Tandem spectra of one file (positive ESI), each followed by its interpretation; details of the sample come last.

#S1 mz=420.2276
55.0547 5 C4H7+
83.0857 8 C6H11+
126.0914 8 C7H12NO+
295.1440 100 C18H19N2O2+
296.1468 8
ID: Likely formula C25H29N3O3 ([M+H]+, ion C25H30N3O3+). Confidence 0.70. RT = 227 s

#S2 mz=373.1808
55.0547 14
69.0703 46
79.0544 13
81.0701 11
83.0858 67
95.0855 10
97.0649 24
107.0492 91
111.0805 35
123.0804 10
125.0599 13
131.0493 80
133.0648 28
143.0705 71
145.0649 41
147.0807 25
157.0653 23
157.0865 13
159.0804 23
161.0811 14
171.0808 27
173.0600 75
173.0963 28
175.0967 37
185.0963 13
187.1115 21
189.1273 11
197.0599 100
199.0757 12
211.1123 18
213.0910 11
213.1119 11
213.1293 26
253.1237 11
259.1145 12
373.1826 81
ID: Candidate ion formulas, none certain: C25H25O3+ (score 0.68, explains 91%). Under C25H25O3+: fragment formulas: 253.1237 C17H17O2+, 213.0910 C14H13O2+, 211.1123 C15H15O+, 199.0757 C13H11O2+, 197.0599 C13H9O2+, 189.1273 C13H17O+, 187.1115 C13H15O+, 185.0963 C13H13O+, 173.0963 C12H13O+, 173.0600 C11H9O2+, 171.0808 C12H11O+, 159.0804 C11H11O+, 157.0865 C8H13O3+, 157.0653 C11H9O+, 147.0807 C10H11O+, 145.0649 C10H9O+, 143.0705 C7H11O3+, 133.0648 C9H9O+, 131.0493 C9H7O+, 125.0599 C7H9O2+, 123.0804 C8H11O+, 111.0805 C7H11O+, 107.0492 C7H7O+, 97.0649 C6H9O+, 95.0855 C7H11+, 83.0858 C6H11+, 81.0701 C6H9+, 79.0544 C6H7+, 69.0703 C5H9+, 55.0547 C4H7+. RT = 228 s

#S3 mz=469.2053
58.0418 3
73.0287 17 C3H5O2+
80.0547 10
81.0702 3
83.0858 3 C6H11+
87.0441 8 C4H7O2+
89.0598 68 C4H9O2+
93.0699 3 C7H9+
95.0491 3
95.0856 3 C7H11+
97.1011 6 C7H13+
99.0443 4 C5H7O2+
102.0675 6
107.0492 4 C7H7O+
107.0857 4 C8H11+
109.0647 7 C7H9O+
109.1013 3 C8H13+
111.0805 2
123.0434 4 C7H7O2+
123.0806 4 C8H11O+
125.0962 11
133.0860 28 C6H13O3+
144.0768 4
151.0750 2
157.0607 3
168.1089 2
177.1122 11 C8H17O4+
206.1185 4
225.0740 19 C9H14NaO5+
343.1658 3
345.1448 4
352.1807 3
423.1983 2
447.3447 3
451.2677 3
469.2044 100 C21H34NaO10+ precursor
ID: Tentative composition C21H34NaO10+. This scan alone may not settle the call. Confidence 0.60. RT = 228 s

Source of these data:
Organism or sample type: Homo sapiens
MS platform: Q Exactive
Swab type: S3
Method: C18 RP-UHPLC Q Exactive positive
Material: feces
Extract: 90% ethanol
Data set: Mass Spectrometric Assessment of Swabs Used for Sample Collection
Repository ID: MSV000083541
